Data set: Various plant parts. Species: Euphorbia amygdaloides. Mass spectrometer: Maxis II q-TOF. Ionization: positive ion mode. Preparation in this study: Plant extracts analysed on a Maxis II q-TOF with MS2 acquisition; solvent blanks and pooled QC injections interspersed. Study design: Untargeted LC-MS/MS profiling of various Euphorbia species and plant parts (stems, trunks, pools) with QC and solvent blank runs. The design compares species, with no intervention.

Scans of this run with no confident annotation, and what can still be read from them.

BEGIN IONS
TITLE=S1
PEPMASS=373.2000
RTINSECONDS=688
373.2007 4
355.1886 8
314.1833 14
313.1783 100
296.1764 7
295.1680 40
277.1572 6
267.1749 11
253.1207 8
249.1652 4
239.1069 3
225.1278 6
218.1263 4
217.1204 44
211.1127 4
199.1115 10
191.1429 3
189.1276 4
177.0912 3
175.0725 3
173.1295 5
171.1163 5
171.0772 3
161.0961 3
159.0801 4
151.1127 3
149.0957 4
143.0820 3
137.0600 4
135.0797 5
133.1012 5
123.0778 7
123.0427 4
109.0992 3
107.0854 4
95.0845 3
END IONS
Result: Ion C22H29O5+, likely [M+H]+ of C22H28O5; structure open.
Fragment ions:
135.0797 C9H11O+
149.0957 C10H13O+
159.0801 C11H11O+
171.1163 C13H15+
199.1115 C14H15O+
217.1204 C14H17O2+
253.1207 C17H17O2+
277.1572 C20H21O+ (loss of C2H8O4)
295.1680 C20H23O2+ (loss of C2H6O3)
313.1783 C20H25O3+ (loss of C2H4O2)
355.1886 C22H27O4+ (loss of H2O)
373.2007 precursor

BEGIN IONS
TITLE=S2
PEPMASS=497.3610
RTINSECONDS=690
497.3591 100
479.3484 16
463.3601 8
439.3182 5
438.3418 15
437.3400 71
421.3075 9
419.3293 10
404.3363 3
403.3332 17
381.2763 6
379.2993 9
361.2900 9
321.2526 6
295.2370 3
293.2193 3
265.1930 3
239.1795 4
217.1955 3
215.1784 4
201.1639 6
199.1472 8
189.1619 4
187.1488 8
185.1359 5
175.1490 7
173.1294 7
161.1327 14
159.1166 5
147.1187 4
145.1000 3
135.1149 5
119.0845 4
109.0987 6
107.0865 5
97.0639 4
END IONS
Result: Ion formula C32H49O4+; adduct and structure open. This scan alone may not settle the call.
Fragment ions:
97.0639 C6H9O+
119.0845 C9H11+
145.1000 C11H13+
159.1166 C12H15+
189.1619 C14H21+
199.1472 C15H19+
215.1784 C16H23+
265.1930 C20H25+
381.2763 C26H37O2+
403.3332 C30H43+ (loss of C2H6O4)
419.3293 C30H43O+ (loss of C2H6O3)
421.3075 C29H41O2+ (loss of C3H8O2)
437.3400 C30H45O2+ (loss of C2H4O2)
439.3182 C29H43O3+ (loss of C3H6O)
479.3484 C32H47O3+ (loss of H2O)
497.3591 precursor

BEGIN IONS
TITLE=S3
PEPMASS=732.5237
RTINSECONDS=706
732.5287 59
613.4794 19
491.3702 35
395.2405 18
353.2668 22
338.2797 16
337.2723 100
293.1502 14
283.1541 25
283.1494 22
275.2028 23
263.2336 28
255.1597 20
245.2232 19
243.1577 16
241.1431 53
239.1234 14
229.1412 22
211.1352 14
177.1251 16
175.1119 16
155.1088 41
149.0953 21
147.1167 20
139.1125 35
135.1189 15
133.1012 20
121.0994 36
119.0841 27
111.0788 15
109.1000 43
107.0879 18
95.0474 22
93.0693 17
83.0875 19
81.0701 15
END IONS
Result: Fragments with one fitting formula: 149.0953 C10H13O+, 147.1167 C11H15+, 109.1000 C8H13+, 93.0693 C7H9+, 81.0701 C6H9+.

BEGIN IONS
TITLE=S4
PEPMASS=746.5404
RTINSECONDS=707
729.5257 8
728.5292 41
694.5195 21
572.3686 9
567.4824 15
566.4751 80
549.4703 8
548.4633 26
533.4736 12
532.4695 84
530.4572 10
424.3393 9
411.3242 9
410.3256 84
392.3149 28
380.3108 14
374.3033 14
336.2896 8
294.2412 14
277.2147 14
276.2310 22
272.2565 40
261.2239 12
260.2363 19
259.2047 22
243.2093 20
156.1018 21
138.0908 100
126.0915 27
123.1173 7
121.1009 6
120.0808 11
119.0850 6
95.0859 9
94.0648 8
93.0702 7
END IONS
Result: Tentatively the lipid HexCer 34:2;O5 (C40H75NO11, [M+H]+).
Fragment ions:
93.0702 C7H9+
94.0648 C6H8N+
95.0859 C7H11+
119.0850 C9H11+
120.0808 C8H10N+
126.0915 C7H12NO+
138.0908 C8H12NO+
156.1018 C8H14NO2+
243.2093 C18H27+
259.2047 C18H27O+
260.2363 C18H30N+
272.2565 C16H34NO2+
276.2310 C18H30NO+
277.2147 C18H29O2+
294.2412 C18H32NO2+
374.3033 C24H40NO2+
392.3149 C24H42NO3+
410.3256 C24H44NO4+
424.3393 C25H46NO4+
532.4695 C34H62NO3+
548.4633 C34H62NO4+
549.4703 C31H65O7+
566.4751 C34H64NO5+
728.5292 C40H74NO10+ (loss of H2O)

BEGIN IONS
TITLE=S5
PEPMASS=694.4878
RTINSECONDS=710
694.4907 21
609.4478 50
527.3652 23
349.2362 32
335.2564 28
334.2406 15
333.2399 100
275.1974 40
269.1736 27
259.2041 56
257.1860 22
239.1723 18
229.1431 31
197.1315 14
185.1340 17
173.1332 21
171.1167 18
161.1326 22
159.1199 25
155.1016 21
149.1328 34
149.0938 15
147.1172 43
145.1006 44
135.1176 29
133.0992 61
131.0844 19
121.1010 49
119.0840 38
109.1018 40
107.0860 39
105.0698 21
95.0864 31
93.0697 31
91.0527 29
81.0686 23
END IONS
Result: Fragments with one fitting formula: 171.1167 C13H15+, 145.1006 C11H13+, 131.0844 C10H11+, 105.0698 C8H9+, 93.0697 C7H9+.

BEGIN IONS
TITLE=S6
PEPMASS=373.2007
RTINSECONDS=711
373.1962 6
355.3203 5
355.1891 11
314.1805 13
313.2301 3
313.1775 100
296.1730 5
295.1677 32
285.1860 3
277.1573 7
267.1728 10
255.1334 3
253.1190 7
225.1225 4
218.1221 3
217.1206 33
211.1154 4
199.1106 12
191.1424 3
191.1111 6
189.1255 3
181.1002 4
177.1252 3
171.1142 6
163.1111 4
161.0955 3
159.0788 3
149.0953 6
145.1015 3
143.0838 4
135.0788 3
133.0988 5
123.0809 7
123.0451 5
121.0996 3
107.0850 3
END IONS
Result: Ion C22H29O5+, likely [M+H]+ of C22H28O5; structure open.
Fragment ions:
149.0953 C10H13O+
163.1111 C11H15O+
199.1106 C14H15O+
217.1206 C14H17O2+
267.1728 C19H23O+
277.1573 C20H21O+ (loss of C2H8O4)
295.1677 C20H23O2+ (loss of C2H6O3)
313.1775 C20H25O3+ (loss of C2H4O2)
355.1891 C22H27O4+ (loss of H2O)
373.1962 precursor

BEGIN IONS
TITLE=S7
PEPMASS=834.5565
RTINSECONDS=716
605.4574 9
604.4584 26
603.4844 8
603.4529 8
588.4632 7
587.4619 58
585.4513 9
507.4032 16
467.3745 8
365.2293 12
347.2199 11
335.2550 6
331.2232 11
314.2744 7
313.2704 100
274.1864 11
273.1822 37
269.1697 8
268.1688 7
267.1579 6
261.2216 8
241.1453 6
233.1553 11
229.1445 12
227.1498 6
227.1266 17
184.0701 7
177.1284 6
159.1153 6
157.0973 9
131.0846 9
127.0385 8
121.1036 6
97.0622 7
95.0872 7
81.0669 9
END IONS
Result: Fragments with one fitting formula: 159.1153 C12H15+, 131.0846 C10H11+, 127.0385 C6H7O3+.

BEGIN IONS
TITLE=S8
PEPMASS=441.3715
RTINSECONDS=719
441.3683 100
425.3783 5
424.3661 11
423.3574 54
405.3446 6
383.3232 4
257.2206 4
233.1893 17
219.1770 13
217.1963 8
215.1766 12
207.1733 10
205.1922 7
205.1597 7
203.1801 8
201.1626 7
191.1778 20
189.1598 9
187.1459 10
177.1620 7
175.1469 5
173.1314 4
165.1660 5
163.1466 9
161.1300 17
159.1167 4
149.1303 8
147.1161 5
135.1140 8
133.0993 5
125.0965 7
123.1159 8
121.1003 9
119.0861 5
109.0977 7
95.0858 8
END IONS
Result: Ion formula C30H49O2+; adduct and structure open. This scan alone may not settle the call.

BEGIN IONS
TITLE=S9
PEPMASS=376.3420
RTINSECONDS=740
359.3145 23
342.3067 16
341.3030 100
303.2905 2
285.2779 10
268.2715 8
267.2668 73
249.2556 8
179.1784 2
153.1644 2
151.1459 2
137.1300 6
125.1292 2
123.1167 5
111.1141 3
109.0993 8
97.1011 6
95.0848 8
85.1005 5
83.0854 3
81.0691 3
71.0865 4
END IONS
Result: Probably MG 18:0, C21H42O4, as [M+NH4]+.
Fragment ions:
85.1005 C6H13+
95.0848 C7H11+
97.1011 C7H13+
123.1167 C9H15+
249.2556 C18H33+
267.2668 C18H35O+
285.2779 C18H37O2+ (loss of C3H9NO2)
341.3030 C21H41O3+ (loss of H2O + NH3)
359.3145 C21H43O4+ (loss of NH3)

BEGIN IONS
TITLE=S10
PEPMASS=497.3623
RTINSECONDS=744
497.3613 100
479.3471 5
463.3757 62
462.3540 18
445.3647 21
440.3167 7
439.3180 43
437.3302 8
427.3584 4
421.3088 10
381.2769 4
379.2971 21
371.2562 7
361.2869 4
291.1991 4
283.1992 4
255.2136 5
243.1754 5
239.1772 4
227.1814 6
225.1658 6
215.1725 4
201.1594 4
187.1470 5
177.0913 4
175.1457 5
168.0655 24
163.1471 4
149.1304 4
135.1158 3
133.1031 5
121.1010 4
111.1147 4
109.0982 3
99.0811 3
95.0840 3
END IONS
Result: Ion formula probably C32H49O4+.

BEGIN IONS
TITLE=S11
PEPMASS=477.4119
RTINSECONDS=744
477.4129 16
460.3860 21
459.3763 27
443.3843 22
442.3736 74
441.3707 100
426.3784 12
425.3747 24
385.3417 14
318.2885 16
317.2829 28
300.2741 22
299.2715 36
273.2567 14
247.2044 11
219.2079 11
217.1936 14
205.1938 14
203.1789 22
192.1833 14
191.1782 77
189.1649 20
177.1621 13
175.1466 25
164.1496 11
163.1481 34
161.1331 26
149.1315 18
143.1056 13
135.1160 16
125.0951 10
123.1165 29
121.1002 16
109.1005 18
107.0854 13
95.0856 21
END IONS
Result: Ion C30H54NO3+, likely [M+NH4]+ of C30H50O3; structure open. What was isolated is the M+1 isotope of that ion.

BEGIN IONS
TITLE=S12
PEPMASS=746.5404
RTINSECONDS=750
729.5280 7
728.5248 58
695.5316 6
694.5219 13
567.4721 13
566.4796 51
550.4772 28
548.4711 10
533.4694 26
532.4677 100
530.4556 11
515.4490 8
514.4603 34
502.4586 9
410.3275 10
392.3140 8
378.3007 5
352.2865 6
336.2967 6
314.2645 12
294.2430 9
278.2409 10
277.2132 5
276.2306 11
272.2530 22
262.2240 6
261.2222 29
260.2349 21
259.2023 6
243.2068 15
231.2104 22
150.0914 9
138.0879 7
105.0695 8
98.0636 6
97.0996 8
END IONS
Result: Ion C40H76NO11+, likely [M+H]+ of C40H75NO11; structure open.
Fragment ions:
105.0695 C8H9+
150.0914 C9H12NO+
231.2104 C17H27+
260.2349 C18H30N+
276.2306 C18H30NO+
392.3140 C24H42NO3+
502.4586 C33H60NO2+
532.4677 C34H62NO3+
550.4772 C34H64NO4+
567.4721 C38H63O3+
728.5248 C40H74NO10+ (loss of H2O)

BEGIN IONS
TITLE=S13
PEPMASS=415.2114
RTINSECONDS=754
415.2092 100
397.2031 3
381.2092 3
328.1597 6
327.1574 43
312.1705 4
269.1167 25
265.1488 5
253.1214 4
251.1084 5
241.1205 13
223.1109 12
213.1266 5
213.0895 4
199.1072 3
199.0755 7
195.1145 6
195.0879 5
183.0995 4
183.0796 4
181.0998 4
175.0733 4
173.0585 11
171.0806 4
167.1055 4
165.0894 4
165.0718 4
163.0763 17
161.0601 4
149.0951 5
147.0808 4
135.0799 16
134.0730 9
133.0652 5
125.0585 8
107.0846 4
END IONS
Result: Ion C24H31O6+, likely [M+H]+ of C24H30O6; structure open.
Fragment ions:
107.0846 C8H11+
125.0585 C7H9O2+
135.0799 C9H11O+
149.0951 C10H13O+
165.0894 C10H13O2+
167.1055 C10H15O2+
173.0585 C11H9O2+
181.0998 C14H13+
183.0796 C13H11O+
213.0895 C14H13O2+
213.1266 C15H17O+
223.1109 C16H15O+
241.1205 C16H17O2+
253.1214 C17H17O2+
269.1167 C17H17O3+
327.1574 C20H23O4+ (loss of C4H8O2)
415.2092 precursor

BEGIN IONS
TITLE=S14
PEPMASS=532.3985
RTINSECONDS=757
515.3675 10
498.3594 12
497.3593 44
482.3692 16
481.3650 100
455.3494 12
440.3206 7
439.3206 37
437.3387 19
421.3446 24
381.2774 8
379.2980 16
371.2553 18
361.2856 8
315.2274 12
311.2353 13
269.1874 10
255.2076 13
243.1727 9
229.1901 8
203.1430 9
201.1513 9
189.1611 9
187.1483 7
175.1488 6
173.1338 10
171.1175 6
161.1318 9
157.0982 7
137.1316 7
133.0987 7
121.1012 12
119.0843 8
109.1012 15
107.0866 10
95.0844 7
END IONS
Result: Ion C32H54NO5+, likely [M+NH4]+ of C32H50O5; structure open.

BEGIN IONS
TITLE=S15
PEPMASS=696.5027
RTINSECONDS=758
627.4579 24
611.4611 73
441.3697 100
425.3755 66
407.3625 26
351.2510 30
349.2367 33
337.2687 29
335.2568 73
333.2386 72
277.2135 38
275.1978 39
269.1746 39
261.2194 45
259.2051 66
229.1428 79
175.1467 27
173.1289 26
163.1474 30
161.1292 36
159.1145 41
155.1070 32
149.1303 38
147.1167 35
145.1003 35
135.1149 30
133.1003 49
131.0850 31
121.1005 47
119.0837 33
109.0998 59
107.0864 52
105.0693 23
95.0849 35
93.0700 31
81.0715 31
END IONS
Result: Fragments with one fitting formula: 163.1474 C12H19+, 147.1167 C11H15+, 145.1003 C11H13+, 131.0850 C10H11+, 109.0998 C8H13+, 105.0693 C8H9+, 95.0849 C7H11+, 93.0700 C7H9+.
